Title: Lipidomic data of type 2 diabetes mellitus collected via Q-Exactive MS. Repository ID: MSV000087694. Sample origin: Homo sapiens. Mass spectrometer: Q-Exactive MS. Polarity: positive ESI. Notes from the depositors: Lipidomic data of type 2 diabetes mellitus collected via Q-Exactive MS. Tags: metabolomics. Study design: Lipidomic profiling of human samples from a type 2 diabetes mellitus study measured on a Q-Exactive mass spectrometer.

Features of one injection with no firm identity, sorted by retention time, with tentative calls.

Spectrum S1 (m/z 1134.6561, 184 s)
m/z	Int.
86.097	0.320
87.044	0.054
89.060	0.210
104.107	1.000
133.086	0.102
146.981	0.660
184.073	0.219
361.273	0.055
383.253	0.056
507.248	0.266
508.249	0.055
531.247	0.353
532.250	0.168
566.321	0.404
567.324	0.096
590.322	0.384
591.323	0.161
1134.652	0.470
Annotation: By mass alone: 133.086 C6H13O3+, 104.107 C5H14NO+, 89.060 C4H9O2+, 87.044 C4H7O2+, 86.097 C5H12N+. Possible markers: 104.107 (choline), 89.060 (polyethylene glycol unit).

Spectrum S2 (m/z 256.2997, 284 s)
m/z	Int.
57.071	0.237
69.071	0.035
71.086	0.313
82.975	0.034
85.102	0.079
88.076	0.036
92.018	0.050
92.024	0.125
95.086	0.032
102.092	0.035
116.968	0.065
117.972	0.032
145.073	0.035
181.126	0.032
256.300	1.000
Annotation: Ion formula C17H38N+; adduct and structure open. This scan alone may not settle the call.
Fragment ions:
m/z 256.300 C17H38N+ (precursor)
m/z 85.102 C6H13+
m/z 71.086 C5H11+
m/z 69.071 C5H9+
m/z 57.071 C4H9+

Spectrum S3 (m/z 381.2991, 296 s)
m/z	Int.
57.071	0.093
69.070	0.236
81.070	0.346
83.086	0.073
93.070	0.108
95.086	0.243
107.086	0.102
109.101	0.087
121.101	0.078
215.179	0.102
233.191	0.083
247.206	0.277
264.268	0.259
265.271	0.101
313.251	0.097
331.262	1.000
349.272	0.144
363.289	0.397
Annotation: Ion formula probably C23H41O4+.

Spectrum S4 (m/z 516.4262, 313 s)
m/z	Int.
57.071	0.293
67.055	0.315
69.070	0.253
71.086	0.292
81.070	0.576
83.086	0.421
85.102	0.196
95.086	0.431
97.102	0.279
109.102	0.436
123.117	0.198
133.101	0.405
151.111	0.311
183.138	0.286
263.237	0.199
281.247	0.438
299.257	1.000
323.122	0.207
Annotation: C29H58NO6+; most likely C29H54O6 as [M+NH4]+. No structure assigned.
Fragment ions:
m/z 263.237 C18H31O+
m/z 183.138 C11H19O2+
m/z 151.111 C10H15O+
m/z 133.101 C10H13+
m/z 123.117 C9H15+
m/z 109.102 C8H13+
m/z 97.102 C7H13+
m/z 95.086 C7H11+
m/z 85.102 C6H13+
m/z 83.086 C6H11+
m/z 81.070 C6H9+
m/z 71.086 C5H11+
m/z 69.070 C5H9+
m/z 67.055 C5H7+
m/z 57.071 C4H9+

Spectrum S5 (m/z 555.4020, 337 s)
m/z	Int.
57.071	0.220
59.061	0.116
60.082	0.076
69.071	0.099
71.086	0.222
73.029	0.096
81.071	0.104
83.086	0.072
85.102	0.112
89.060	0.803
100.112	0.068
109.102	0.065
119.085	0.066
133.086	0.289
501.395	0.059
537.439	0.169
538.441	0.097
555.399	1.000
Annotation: By mass alone: 133.086 C6H13O3+, 119.085 C9H11+, 109.102 C8H13+, 100.112 C6H14N+, 89.060 C4H9O2+, 85.102 C6H13+, 83.086 C6H11+, 81.071 C6H9+, 73.029 C3H5O2+, 71.086 C5H11+, 69.071 C5H9+, 60.082 C3H10N+, 59.061 C2H7N2+, 57.071 C4H9+. Possible markers: 133.086 (polyethylene glycol unit), 89.060 (polyethylene glycol unit).

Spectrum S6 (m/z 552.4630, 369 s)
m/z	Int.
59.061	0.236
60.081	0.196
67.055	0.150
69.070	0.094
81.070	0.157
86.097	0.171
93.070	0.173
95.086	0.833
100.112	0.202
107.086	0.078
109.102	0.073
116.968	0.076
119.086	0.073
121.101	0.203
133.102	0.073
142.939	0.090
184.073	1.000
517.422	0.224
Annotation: By mass alone: 133.102 C10H13+, 121.101 C9H13+, 119.086 C9H11+, 109.102 C8H13+, 107.086 C8H11+, 100.112 C6H14N+, 95.086 C7H11+, 93.070 C7H9+, 86.097 C5H12N+, 81.070 C6H9+, 69.070 C5H9+, 67.055 C5H7+, 60.081 C3H10N+, 59.061 C2H7N2+.

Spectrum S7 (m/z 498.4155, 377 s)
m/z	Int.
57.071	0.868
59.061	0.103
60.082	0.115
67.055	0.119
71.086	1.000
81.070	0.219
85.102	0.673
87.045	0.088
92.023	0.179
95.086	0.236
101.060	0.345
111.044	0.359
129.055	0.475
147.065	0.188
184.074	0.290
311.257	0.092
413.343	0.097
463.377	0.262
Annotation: Ion formula probably C29H56NO5+.
Fragment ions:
m/z 413.343 C28H45O2+ loss of CH11NO3
m/z 184.074 C9H12O4+•
m/z 147.065 C6H11O4+
m/z 129.055 C6H9O3+
m/z 111.044 C6H7O2+
m/z 101.060 C5H9O2+
m/z 95.086 C7H11+
m/z 87.045 C4H7O2+
m/z 85.102 C6H13+
m/z 81.070 C6H9+
m/z 71.086 C5H11+
m/z 67.055 C5H7+
m/z 57.071 C4H9+

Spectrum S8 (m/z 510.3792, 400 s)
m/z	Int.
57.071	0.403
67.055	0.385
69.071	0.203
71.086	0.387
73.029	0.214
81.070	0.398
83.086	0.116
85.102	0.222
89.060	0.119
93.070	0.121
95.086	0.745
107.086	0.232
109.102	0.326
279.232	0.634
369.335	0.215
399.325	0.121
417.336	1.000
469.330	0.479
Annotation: By mass alone: 109.102 C8H13+, 107.086 C8H11+, 95.086 C7H11+, 93.070 C7H9+, 89.060 C4H9O2+, 85.102 C6H13+, 83.086 C6H11+, 81.070 C6H9+, 73.029 C3H5O2+, 71.086 C5H11+, 69.071 C5H9+, 67.055 C5H7+.
